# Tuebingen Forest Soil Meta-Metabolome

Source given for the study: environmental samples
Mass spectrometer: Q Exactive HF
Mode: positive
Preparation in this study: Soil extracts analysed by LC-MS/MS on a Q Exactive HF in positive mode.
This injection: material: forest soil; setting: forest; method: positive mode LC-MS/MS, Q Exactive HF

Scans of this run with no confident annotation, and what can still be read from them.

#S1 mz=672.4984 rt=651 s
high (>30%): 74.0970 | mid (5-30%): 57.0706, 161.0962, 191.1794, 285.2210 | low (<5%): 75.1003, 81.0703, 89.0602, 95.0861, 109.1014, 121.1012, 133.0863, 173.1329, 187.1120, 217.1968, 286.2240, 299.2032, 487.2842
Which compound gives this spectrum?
Ion formula probably C44H66NO4+. This ion alone may not settle the call. (p = 0.59).
Assigned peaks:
- 285.2210 = C20H29O+
- 191.1794 = C14H23+
- 161.0962 = C11H13O+
- 74.0970 = C4H12N+
- 57.0706 = C4H9+

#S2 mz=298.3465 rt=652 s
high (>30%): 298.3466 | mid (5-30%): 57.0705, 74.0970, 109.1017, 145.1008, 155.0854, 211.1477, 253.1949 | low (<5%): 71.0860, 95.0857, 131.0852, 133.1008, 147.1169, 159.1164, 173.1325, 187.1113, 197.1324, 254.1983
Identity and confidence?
The ion is C20H44N+.

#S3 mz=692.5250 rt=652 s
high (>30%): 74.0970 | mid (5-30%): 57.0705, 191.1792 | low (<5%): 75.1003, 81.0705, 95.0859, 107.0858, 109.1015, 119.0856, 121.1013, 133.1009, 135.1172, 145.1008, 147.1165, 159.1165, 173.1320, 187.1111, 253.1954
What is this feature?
Ion formula probably C44H70NO5+. (p = 0.67).
Assigned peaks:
- 191.1792 = C14H23+
- 57.0705 = C4H9+

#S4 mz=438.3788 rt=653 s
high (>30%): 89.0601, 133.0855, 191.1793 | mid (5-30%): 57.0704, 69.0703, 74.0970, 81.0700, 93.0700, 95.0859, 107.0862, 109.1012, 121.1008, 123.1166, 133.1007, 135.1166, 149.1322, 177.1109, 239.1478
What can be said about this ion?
Ion formula probably C23H52NO6+. (p = 0.59).
Assigned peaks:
- 191.1793 = C14H23+
- 149.1322 = C11H17+
- 123.1166 = C9H15+
- 109.1012 = C8H13+
- 107.0862 = C8H11+
- 95.0859 = C7H11+
- 93.0700 = C7H9+
- 81.0700 = C6H9+
- 69.0703 = C5H9+
- 57.0704 = C4H9+

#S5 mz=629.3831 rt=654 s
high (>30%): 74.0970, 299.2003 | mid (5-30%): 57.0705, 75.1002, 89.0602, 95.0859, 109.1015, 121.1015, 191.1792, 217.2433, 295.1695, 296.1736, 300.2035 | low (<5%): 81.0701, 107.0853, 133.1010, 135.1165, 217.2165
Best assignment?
Ion formula probably C40H53O6+. This ion alone may not settle the call. (p = 0.63).
Assigned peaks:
- 299.2003 = C20H27O2+
- 295.1695 = C20H23O2+
- 217.2165 = C13H29O2+
- 191.1792 = C14H23+
- 109.1015 = C8H13+
- 107.0853 = C8H11+
- 95.0859 = C7H11+
- 81.0701 = C6H9+
- 57.0705 = C4H9+

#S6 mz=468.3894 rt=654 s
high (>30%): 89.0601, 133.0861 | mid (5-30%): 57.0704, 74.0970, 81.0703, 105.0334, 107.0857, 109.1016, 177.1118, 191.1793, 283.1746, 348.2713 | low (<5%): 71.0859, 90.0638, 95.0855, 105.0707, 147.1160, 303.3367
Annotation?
Ion formula probably C24H54NO7+. Class: Organooxygen compounds. (p = 0.77).
Assigned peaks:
- 283.1746 = C12H27O7+ (loss of C12H27N)
- 191.1793 = C14H23+
- 109.1016 = C8H13+
- 107.0857 = C8H11+
- 105.0334 = C7H5O+
- 95.0855 = C7H11+
- 81.0703 = C6H9+
- 71.0859 = C5H11+
- 57.0704 = C4H9+

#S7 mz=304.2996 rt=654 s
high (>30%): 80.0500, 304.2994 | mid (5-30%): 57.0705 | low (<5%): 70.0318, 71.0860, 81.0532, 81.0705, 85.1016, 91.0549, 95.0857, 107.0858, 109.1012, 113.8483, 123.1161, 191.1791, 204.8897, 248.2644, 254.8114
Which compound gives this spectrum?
Likely Cetylpyridinium, CCCCCCCCCCCCCCCC[n+]1ccccc1 or a close isomer (C21H38N, [M]+). Class: Pyridines and derivatives. This scan alone may not settle the call. (p = 0.86).
Possible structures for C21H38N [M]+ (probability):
- 86% Cetylpyridinium, CCCCCCCCCCCCCCCC[n+]1ccccc1
- 14% not listed
Assigned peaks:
- 304.2994 = C21H38N+ (precursor)
- 191.1791 = C14H23+ (loss of C7H15N)
- 91.0549 = C7H7+
- 80.0500 = C5H6N+
- 71.0860 = C5H11+
- 57.0705 = C4H9+

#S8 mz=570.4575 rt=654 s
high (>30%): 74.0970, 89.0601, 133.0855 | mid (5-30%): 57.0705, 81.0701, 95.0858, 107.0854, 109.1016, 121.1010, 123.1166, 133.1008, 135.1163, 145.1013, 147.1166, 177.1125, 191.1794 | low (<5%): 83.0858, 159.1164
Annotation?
Ion formula probably C29H64NO9+. Class: Organooxygen compounds. This scan alone may not settle the call. (p = 0.82).
Assigned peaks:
- 191.1794 = C14H23+
- 177.1125 = C8H17O4+
- 123.1166 = C9H15+
- 109.1016 = C8H13+
- 107.0854 = C8H11+
- 95.0858 = C7H11+
- 89.0601 = C4H9O2+
- 81.0701 = C6H9+
- 57.0705 = C4H9+

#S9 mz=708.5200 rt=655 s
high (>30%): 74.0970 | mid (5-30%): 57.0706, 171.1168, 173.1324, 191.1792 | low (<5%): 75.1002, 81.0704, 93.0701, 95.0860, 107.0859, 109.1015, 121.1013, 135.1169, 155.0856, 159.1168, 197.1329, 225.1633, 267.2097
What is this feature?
Ion formula probably C44H70NO6+. (p = 0.53).
Assigned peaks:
- 191.1792 = C14H23+
- 95.0860 = C7H11+
- 57.0706 = C4H9+

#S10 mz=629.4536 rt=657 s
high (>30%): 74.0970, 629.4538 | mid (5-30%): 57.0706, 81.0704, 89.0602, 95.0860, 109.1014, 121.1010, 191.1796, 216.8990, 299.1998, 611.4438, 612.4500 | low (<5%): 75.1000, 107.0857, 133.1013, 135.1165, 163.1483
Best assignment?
Ion formula probably C40H62NaO4+. This ion alone may not settle the call.

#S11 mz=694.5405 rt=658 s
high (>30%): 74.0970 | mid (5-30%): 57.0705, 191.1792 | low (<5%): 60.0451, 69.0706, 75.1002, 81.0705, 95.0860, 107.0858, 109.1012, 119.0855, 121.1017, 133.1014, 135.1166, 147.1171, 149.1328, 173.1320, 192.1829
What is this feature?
Ion formula probably C44H72NO5+. (p = 0.53).
Assigned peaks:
- 191.1792 = C14H23+
- 74.0970 = C4H12N+
- 57.0705 = C4H9+

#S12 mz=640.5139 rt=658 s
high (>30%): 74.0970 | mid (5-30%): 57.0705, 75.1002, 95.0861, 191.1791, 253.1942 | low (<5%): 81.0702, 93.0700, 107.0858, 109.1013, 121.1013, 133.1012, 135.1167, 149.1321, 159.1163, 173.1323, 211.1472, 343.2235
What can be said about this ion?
Ion formula probably C37H70NO7+. (p = 0.69).
Assigned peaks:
- 253.1942 = C19H25+
- 191.1791 = C14H23+
- 109.1013 = C8H13+
- 95.0861 = C7H11+
- 57.0705 = C4H9+

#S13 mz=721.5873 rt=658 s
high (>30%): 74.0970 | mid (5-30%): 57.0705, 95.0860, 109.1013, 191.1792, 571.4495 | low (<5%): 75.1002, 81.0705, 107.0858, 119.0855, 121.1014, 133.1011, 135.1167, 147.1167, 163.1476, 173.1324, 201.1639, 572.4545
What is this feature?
Low-mass fragments fit 109.1013 C8H13+, 95.0860 C7H11+. No confident formula. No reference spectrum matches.

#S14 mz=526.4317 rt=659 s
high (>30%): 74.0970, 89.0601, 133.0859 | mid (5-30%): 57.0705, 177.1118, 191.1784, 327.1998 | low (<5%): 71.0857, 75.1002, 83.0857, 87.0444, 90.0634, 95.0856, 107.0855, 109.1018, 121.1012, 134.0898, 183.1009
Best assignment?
Ion formula probably C27H60NO8+. (p = 0.62).
Assigned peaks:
- 57.0705 = C4H9+

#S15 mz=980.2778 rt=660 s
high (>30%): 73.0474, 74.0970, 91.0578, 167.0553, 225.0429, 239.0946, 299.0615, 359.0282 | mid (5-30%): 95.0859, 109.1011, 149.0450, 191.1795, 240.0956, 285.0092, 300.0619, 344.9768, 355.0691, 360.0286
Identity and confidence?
Reads as siloxane background ion. (p = 0.95)

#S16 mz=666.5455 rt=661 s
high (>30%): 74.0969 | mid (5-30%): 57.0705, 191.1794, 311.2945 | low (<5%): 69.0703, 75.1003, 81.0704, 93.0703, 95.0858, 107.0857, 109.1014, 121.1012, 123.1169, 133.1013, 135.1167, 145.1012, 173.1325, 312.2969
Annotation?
Ion formula probably C43H72NO4+. (p = 0.59).
Assigned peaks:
- 311.2945 = C20H39O2+
- 191.1794 = C14H23+
- 95.0858 = C7H11+
- 57.0705 = C4H9+

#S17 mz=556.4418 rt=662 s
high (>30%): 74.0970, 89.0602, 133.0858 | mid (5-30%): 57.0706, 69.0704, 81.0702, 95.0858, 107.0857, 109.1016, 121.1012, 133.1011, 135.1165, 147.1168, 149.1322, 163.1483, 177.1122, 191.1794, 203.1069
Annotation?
Ion formula probably C28H62NO9+. (p = 0.85).
Assigned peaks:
- 203.1069 = C13H15O2+
- 191.1794 = C14H23+
- 177.1122 = C8H17O4+
- 163.1483 = C12H19+
- 149.1322 = C11H17+
- 109.1016 = C8H13+
- 107.0857 = C8H11+
- 95.0858 = C7H11+
- 89.0602 = C4H9O2+
- 81.0702 = C6H9+
- 69.0704 = C5H9+
- 57.0706 = C4H9+

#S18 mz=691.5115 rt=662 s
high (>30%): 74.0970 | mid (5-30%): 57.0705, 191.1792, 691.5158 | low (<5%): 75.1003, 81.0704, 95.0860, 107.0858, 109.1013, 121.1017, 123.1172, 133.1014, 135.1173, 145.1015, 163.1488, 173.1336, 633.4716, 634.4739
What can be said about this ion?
Ion formula probably C44H68NO5+. The selected precursor is its M+1 isotope peak. (p = 0.62)

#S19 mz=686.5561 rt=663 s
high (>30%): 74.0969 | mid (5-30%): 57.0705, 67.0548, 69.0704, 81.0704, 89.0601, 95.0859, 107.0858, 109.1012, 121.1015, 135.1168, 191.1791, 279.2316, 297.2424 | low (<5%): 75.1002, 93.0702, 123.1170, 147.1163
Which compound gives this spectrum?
Tentative formulas, best first: C39H76NO8+ 0.87. If right, neutral C39H75NO8, [M+H]+. Assuming C39H76NO8+: main product ions: 297.2424 C18H33O3+, 279.2316 C18H31O2+, 191.1791 C14H23+, 123.1170 C9H15+, 109.1012 C8H13+, 107.0858 C8H11+, 95.0859 C7H11+, 93.0702 C7H9+, 81.0704 C6H9+, 74.0969 C4H12N+, 69.0704 C5H9+, 67.0548 C5H7+, 57.0705 C4H9+. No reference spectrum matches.

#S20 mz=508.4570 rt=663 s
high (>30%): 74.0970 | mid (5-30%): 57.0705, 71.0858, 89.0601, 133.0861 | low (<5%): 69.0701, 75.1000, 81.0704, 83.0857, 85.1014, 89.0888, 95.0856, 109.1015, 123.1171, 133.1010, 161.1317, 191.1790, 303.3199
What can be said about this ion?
The ion is C28H62NO6+. This scan alone may not settle the call. (p = 0.90).
Assigned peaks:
- 71.0858 = C5H11+
- 57.0705 = C4H9+

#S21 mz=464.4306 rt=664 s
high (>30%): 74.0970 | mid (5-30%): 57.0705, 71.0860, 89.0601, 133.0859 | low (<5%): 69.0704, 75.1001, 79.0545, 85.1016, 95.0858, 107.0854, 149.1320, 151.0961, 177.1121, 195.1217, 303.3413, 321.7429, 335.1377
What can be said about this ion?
The ion is C26H58NO5+. Class: Organooxygen compounds. This scan alone may not settle the call. (p = 0.96).
Assigned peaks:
- 85.1016 = C6H13+
- 71.0860 = C5H11+
- 57.0705 = C4H9+

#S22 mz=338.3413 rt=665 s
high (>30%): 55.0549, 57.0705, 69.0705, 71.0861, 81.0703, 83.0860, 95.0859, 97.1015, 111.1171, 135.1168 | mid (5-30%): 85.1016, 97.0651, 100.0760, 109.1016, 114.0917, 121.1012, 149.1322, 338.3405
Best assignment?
Likely the lipid FA 22:1 amide (C22H43NO, [M+H]+). (p = 0.85).
Assigned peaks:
- 338.3405 = C22H44NO+ (precursor)
- 149.1322 = C11H17+ (loss of C11H27NO)
- 114.0917 = C6H12NO+
- 111.1171 = C8H15+
- 109.1016 = C8H13+
- 100.0760 = C5H10NO+
- 97.1015 = C7H13+
- 97.0651 = C6H9O+
- 95.0859 = C7H11+
- 85.1016 = C6H13+
- 83.0860 = C6H11+
- 81.0703 = C6H9+
- 71.0861 = C5H11+
- 69.0705 = C5H9+
- 57.0705 = C4H9+
- 55.0549 = C4H7+

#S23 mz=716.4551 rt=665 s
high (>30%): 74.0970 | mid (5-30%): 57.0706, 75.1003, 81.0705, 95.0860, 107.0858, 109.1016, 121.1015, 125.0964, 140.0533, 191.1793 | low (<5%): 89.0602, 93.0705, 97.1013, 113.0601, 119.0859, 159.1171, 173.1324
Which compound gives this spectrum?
Low-mass fragments fit 125.0964 C8H13O+, 109.1016 C8H13+, 107.0858 C8H11+, 95.0860 C7H11+. No confident formula. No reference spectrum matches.

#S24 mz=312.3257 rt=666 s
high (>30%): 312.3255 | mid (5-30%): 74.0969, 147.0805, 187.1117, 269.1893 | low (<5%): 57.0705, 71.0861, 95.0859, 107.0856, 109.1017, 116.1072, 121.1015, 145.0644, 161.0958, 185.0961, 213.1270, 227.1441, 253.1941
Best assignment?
Ion formula probably C20H42NO+.

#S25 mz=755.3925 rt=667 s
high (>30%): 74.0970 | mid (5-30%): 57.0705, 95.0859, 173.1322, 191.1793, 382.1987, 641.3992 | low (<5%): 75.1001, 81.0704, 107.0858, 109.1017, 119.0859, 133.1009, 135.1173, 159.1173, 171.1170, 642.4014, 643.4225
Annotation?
Low-mass fragments fit 95.0859 C7H11+. No confident formula. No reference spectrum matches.
